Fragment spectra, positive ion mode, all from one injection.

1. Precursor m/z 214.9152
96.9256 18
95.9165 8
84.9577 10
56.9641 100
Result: Reads as inorganic or metal-containing ion. (p = 0.80). Retention 0.3 min.

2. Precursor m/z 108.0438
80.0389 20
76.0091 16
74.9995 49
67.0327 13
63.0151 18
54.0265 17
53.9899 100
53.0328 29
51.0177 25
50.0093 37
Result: Ion formula probably C6H6NO+. This scan alone may not settle the call. Some main peaks are unassigned, so the spectrum may be mixed. Retention 0.3 min.

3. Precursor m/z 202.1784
77.0355 32
71.0695 35
70.0648 41 C4H8N+ loss of C7H16O2
69.0559 84
67.0541 60 C5H7+ loss of C6H17NO2
65.0363 22
63.0227 32 C5H3+ loss of C6H21NO2
58.0639 100 C3H8N+ loss of C8H16O2
55.0182 28 C3H3O+ loss of C8H21NO
51.0210 65
Result: Ion formula probably C11H24NO2+. (p = 0.73). Retention 0.5 min.

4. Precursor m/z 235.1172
93.0449 25 C5H5N2+ loss of C6H10N2O2
83.0589 84 C4H7N2+ loss of C7H8N2O2
82.0514 67
81.0438 54 C4H5N2+ loss of C7H10N2O2
70.0640 56 C4H8N+ loss of C7H7N3O2
66.0323 15 C4H4N+ loss of C7H11N3O2
56.0484 100 C3H6N+ loss of C8H9N3O2
55.0395 14
55.0289 20 C2H3N2+ loss of C9H12N2O2
54.0327 24 C3H4N+ loss of C8H11N3O2
Result: Tentatively Cyclo(his-pro), O=C1C(Cc2cnc[nH]2)N=C(O)C2CCCN12 or a related isomer (C11H14N4O2, [M+H]+). Likely class: Carboxylic acids and derivatives. (p = 0.66). Retention 0.5 min.
Ranked candidates for C11H14N4O2 [M+H]+: Cyclo(his-pro), O=C1C(Cc2cnc[nH]2)N=C(O)C2CCCN12, p=0.34; not listed, p=0.66

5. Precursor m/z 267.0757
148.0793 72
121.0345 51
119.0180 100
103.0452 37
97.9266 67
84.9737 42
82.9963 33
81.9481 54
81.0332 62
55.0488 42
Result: Ion formula probably C15H11N2O3+. This scan alone may not settle the call. Some main peaks are unassigned, so the spectrum may be mixed. Retention 0.5 min.

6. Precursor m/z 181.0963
95.0585 15 C5H7N2+ loss of C4H6O2
70.0635 100 C4H8N+ loss of C5H5NO2
68.0467 10
57.0521 17
56.0494 18 C3H6N+ loss of C6H7NO2
55.9346 8
55.0404 17
51.0210 8
Result: Ion formula probably C9H13N2O2+. (p = 0.73). Retention 0.6 min.

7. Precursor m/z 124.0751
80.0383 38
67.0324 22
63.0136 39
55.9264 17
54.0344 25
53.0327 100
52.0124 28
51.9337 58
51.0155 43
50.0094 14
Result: The ion is C7H10NO+. This scan alone may not settle the call. Some main peaks are unassigned, so the spectrum may be mixed. Retention 0.6 min.

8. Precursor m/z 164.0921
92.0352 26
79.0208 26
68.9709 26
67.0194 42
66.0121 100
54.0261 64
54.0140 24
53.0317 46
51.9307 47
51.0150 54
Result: Ion formula probably C7H10N5+. This scan alone may not settle the call. Some main peaks are unassigned, so the spectrum may be mixed. Retention 0.6 min.

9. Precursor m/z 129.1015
77.0369 41
67.0529 13 C5H7+ loss of CH6N2O
67.0402 19
65.9238 31
63.0216 19 C5H3+ loss of CH10N2O
62.0131 12
56.0472 33
55.0360 16
51.0239 100 C4H3+ loss of C2H10N2O
50.0149 31
Result: Ion formula probably C6H13N2O+. (p = 0.68). Retention 0.7 min.
Ranked candidates for C6H12N2O [M+H]+: 2-[(Z)-2-hydrazinylethenyl]but-2-en-1-ol, CC=C(C=CNN)CO, p=0.14; not listed, p=0.86

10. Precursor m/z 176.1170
105.0429 26 C6H5N2+ loss of C4H9N
79.0406 70
78.0331 56 C5H4N+ loss of C5H10N2
66.0350 24 C4H4N+ loss of C6H10N2
65.0258 26
64.0168 53 C4H2N+ loss of C6H12N2
53.0359 21
52.0299 100
52.0167 36 C3H2N+ loss of C7H12N2
51.0227 51 C4H3+ loss of C6H11N3
Result: Ion C10H14N3+, likely [M+H]+ of C10H13N3; structure open. This scan alone may not settle the call. (p = 0.76). Retention 0.7 min.

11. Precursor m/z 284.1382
120.0767 24 C3H10N3O2+ loss of C13H8
118.0624 25
109.0742 21 C6H9N2+ loss of C10H9NO2
104.0491 34 C7H6N+ loss of C9H12N2O2
91.0540 100 C7H7+ loss of C9H11N3O2
77.0383 80 C6H5+
68.0484 38 C4H6N+
67.0426 29
65.0368 25 C5H5+
55.0530 20 C4H7+
Result: Ion C16H18N3O2+, likely [M+H]+ of C16H17N3O2; structure open. (p = 0.79). Retention 0.7 min.

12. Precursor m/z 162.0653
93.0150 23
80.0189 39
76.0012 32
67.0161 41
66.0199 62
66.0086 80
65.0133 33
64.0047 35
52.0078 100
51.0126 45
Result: Ion formula probably C8H8N3O+. This scan alone may not settle the call. Some main peaks are unassigned, so the spectrum may be mixed. Retention 0.8 min.

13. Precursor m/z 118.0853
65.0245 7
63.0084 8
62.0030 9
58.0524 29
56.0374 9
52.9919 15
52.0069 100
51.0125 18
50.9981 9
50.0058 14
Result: Ion formula probably C5H12NO2+. This scan alone may not settle the call. Some main peaks are unassigned, so the spectrum may be mixed. Retention 0.8 min.

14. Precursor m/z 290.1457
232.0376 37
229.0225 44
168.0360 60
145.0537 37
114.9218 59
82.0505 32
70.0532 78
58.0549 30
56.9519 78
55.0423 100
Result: Ion formula probably C13H21N3NaO3+. Another ion of the same compound would help confirm this. Retention 0.8 min.

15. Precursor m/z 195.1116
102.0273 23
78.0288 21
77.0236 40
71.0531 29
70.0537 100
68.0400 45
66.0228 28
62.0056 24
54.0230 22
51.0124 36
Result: Ion formula probably C10H15N2O2+. This scan alone may not settle the call. Some main peaks are unassigned, so the spectrum may be mixed. Retention 0.9 min.

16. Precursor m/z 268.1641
205.0205 8
140.0276 11
118.0196 8
85.0246 17
78.0189 12 CH4NO3+ loss of C12H18N2
77.0265 13
72.0686 10
70.0538 100
56.0387 35
55.0433 12
Result: Ion formula probably C13H22N3O3+. This scan alone may not settle the call. (p = 0.76). Retention 0.9 min.

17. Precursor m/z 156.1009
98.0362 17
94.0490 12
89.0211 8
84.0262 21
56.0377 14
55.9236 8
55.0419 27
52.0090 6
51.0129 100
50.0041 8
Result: Ion formula probably C8H14NO2+. This scan alone may not settle the call. Some main peaks are unassigned, so the spectrum may be mixed. Retention 0.9 min.

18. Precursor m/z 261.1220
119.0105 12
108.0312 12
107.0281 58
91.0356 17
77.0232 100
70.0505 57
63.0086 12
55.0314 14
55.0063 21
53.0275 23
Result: The ion is C14H17N2O3+. This scan alone may not settle the call. Retention 0.9 min.

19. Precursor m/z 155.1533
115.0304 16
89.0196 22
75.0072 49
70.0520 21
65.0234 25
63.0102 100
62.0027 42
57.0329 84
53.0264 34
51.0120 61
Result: Ion formula probably C9H19N2+. This scan alone may not settle the call. Some main peaks are unassigned, so the spectrum may be mixed. Retention 0.9 min.

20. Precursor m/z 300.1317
195.0907 50 C13H11N2+ loss of C3H7NO3
182.0810 59 C9H12NO3+ loss of C7H6N2
181.0746 38 C12H9N2+ loss of C4H9NO3
168.0674 51
167.0598 20 C11H7N2+ loss of C5H11NO3
155.0705 36 C8H11O3+ loss of C8H7N3
154.0641 63 C11H8N+ loss of C5H10N2O3
141.0540 26 C7H9O3+ loss of C9H9N3
127.0534 38 C10H7+ loss of C6H11N3O3
115.0534 100 C9H7+ loss of C7H11N3O3
Result: Ion formula probably C16H18N3O3+. This scan alone may not settle the call. (p = 0.64). Retention 1.0 min.

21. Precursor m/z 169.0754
140.0485 16 C10H6N+ loss of CH3N
115.0536 35 C9H7+ loss of C2H2N2
113.0385 31 C9H5+ loss of C2H4N2
89.0377 100 C7H5+ loss of C4H4N2
88.0294 14
75.0217 13
65.0372 47 C5H5+ loss of C6H4N2
63.0225 97 C5H3+ loss of C6H6N2
62.0150 18
51.0221 31 C4H3+ loss of C7H6N2
Result: Tentatively Norharman, c1ccc2c(c1)[nH]c1cnccc12 (C11H8N2, [M+H]+). (p = 0.53). Retention 1.0 min.
Ranked candidates for C11H8N2 [M+H]+: Norharman, c1ccc2c(c1)[nH]c1cnccc12, p=0.53; C1=Cc2c[nH]c3cccc(c23)C=N1, p=0.04; not listed, p=0.43

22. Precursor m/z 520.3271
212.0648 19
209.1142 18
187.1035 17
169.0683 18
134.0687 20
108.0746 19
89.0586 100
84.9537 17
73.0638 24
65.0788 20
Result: The ion is C22H50NO12+. This scan alone may not settle the call. Some main peaks are unassigned, so the spectrum may be mixed. Retention 1.1 min.

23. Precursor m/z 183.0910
140.0473 19
115.0540 56 C9H7+ loss of C3H4N2
114.0432 22
113.0372 24 C9H5+ loss of C3H6N2
89.0380 95 C7H5+ loss of C5H6N2
88.0289 20
87.0212 17
77.0371 37 C6H5+ loss of C6H6N2
65.0380 41 C5H5+ loss of C7H6N2
63.0222 100 C5H3+ loss of C7H8N2
Result: Tentatively Harman, Cc1nccc2c1[nH]c1ccccc12 (C12H10N2, [M+H]+). (p = 0.53). Retention 1.1 min.
Ranked candidates for C12H10N2 [M+H]+: Harman, Cc1nccc2c1[nH]c1ccccc12, p=0.53; Marinoquinoline A, Cc1nc2ccccc2c2cc[nH]c12, p=0.03; not listed, p=0.44

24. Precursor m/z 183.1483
141.0475 26
127.0552 37
115.0531 45
114.0438 37
113.0362 37
89.0367 100 C7H5+ loss of C3H14N2O
77.0385 53 C6H5+ loss of C4H14N2O
65.0382 41 C5H5+ loss of C5H14N2O
63.0219 77 C5H3+ loss of C5H16N2O
51.0216 43 C4H3+ loss of C6H16N2O
Result: Ion C10H19N2O+, likely [M+H]+ of C10H18N2O; structure open. This scan alone may not settle the call. (p = 0.75). Retention 1.2 min.

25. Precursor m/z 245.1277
103.0528 13 C8H7+ loss of C6H10N2O2
97.0418 5
91.0514 9 C2H7N2O2+ loss of C12H10
78.0405 4
77.0373 13 C6H5+ loss of C8H12N2O2
71.0680 6
70.0642 100 C4H8N+ loss of C10H9NO2
51.0209 5
Result: Tentatively cyclo(L-Phe-D-Pro), O=C1NC(Cc2ccccc2)C(=O)N2CCCC12 or a related isomer (C14H16N2O2, [M+H]+). (p = 0.69). Retention 1.2 min.
Ranked candidates for C14H16N2O2 [M+H]+: cyclo(L-Phe-D-Pro), O=C1NC(Cc2ccccc2)C(=O)N2CCCC12, p=0.69; not listed, p=0.31

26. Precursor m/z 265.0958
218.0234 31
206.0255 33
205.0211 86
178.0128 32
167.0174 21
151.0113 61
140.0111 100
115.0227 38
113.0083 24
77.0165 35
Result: Ion formula probably C16H13N2O2+. This scan alone may not settle the call. Some main peaks are unassigned, so the spectrum may be mixed. Retention 1.3 min.

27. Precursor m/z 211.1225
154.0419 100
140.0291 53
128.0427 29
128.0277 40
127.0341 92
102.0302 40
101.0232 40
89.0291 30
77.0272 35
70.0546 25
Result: Ion formula probably C14H15N2+. This scan alone may not settle the call. Some main peaks are unassigned, so the spectrum may be mixed. Retention 1.3 min.

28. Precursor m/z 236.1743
140.0474 33
121.0743 100 C7H9N2+ loss of C6H13NO
94.0651 27 C6H8N+ loss of C7H14N2O
93.0562 27
81.0461 24
80.0466 61
78.0319 27
65.0390 24 C5H5+ loss of C8H17N3O
53.0368 79 C4H5+ loss of C9H17N3O
51.0226 36 C4H3+ loss of C9H19N3O
Result: Ion formula probably C13H22N3O+. (p = 0.61). Retention 1.3 min.

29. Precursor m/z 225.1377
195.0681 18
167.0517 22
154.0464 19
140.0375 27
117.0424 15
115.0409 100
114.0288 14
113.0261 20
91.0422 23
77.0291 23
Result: Ion C15H17N2+, likely [M+H]+ of C15H16N2; structure open. This scan alone may not settle the call. (p = 0.79). Retention 1.4 min.
Ranked candidates for C15H16N2 [M+H]+: 1-butyl-9H-pyrido[3,4-b]indole, CCCCc1nccc2c1[nH]c1ccccc12, p=0.21; 1-(2-methylpropyl)-9H-pyrido[3,4-b]indole, CC(C)Cc1nccc2c1[nH]c1ccccc12, p=0.15; not listed, p=0.64

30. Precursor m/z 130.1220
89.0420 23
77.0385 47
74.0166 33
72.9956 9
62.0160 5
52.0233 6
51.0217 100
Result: Ion formula probably C7H16NO+. Some main peaks are unassigned, so the spectrum may be mixed. Retention 1.4 min.

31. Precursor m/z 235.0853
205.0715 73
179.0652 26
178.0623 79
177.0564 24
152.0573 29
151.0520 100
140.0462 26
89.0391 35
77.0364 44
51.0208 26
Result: Ion formula probably C15H11N2O+. This scan alone may not settle the call. Some main peaks are unassigned, so the spectrum may be mixed. Retention 1.4 min.

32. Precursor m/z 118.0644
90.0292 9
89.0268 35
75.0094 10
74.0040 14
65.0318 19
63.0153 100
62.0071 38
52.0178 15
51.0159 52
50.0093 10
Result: Ion formula probably C8H8N+. Some main peaks are unassigned, so the spectrum may be mixed. Retention 1.4 min.

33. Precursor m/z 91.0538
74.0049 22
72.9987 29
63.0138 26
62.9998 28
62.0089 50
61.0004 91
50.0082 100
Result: Ion formula probably C7H7+. This scan alone may not settle the call. Some main peaks are unassigned, so the spectrum may be mixed. Retention 1.4 min.

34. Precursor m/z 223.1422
181.0735 31
155.0666 25
154.0643 100
140.0492 26
128.0508 66
127.0526 92 C10H7+ loss of C2H12N2O2
115.0535 65 C9H7+ loss of C3H12N2O2
65.0370 31 C5H5+ loss of C7H14N2O2
55.0533 82 C4H7+ loss of C8H12N2O2
54.0324 32 C3H4N+ loss of C9H15NO2
Result: Ion formula probably C12H19N2O2+. This scan alone may not settle the call. (p = 0.72). Retention 1.4 min.

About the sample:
Organism: Antarctic bacteria
Mass spectrometer: Agilent QTOF
Medium: M2
Data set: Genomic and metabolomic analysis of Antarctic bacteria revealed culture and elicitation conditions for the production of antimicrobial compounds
